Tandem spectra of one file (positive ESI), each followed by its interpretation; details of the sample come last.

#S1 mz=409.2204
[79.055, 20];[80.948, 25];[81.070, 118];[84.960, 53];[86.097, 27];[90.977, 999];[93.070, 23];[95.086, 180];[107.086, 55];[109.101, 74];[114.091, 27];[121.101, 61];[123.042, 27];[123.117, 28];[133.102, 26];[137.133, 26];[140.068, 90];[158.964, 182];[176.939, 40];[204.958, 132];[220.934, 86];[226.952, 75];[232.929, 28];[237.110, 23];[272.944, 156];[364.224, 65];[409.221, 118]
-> Ion formula C20H34NaO7+; adduct and structure open. A better scan would help confirm this. Much of the strong signal is not assigned to this ion. Elutes at 15.5 min.

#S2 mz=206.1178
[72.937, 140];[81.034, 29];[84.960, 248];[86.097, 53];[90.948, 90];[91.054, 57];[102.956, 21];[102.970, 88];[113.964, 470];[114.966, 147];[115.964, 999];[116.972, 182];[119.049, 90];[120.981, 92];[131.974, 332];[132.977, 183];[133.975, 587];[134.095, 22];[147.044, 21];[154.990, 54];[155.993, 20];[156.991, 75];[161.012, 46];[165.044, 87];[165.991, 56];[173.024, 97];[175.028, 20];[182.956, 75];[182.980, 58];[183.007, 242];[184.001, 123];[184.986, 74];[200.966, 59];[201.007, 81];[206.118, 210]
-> Ion formula C12H16NO2+; adduct and structure open. A better scan would help confirm this. Much of the strong signal is not assigned to this ion. Elutes at 15.5 min.

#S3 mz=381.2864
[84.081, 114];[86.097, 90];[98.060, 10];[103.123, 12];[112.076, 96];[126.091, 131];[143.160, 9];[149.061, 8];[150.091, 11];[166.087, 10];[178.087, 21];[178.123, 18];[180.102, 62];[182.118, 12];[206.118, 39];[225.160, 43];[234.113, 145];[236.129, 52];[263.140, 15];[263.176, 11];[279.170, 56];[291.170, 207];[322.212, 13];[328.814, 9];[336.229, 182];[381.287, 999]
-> Ranked ion formulas (unconfirmed): C20H37N4O3+ 0.16. Neutral losses: C2H7N to 336.229. Fragments with one fitting formula: 112.076 C6H10NO+, 103.123 C5H15N2+, 86.097 C5H12N+, 84.081 C5H10N+. Often a marker: 86.097 (leucine or isoleucine immonium), 84.081 (lysine or pipecolate immonium); isomers are possible. Elutes at 15.5 min.

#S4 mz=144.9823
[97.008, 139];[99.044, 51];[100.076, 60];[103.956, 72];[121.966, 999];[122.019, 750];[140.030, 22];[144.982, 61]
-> Likely inorganic or metal-containing ion. A better scan would help confirm this. (p = 0.78). Elutes at 15.5 min.

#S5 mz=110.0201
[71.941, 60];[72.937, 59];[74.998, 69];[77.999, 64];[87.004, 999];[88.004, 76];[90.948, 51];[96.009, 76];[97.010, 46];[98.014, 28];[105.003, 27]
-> Likely magnesium adduct ion: MgC2H4N3O+. A better scan would help confirm this. (p = 0.90). Elutes at 15.5 min.

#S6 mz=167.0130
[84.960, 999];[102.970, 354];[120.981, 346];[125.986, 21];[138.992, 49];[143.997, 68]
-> Likely inorganic or metal-containing ion. (p = 0.80). Elutes at 15.5 min.

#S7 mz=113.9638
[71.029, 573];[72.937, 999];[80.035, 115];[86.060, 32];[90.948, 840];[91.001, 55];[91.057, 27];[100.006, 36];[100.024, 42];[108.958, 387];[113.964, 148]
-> Likely iron adduct ion: FeC2H4NO+. (p = 0.97). Elutes at 15.5 min.

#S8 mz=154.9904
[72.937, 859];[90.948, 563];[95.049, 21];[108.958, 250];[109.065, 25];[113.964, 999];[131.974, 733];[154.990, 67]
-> Likely inorganic or metal-containing ion. (p = 0.80). Elutes at 15.6 min.

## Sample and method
MS platform: Q Exactive
Run details: run type: pooled QC; method: Scherzo column, positive ESI, Q Exactive
Study: Tomato Endophyte Positive Mode
Accession: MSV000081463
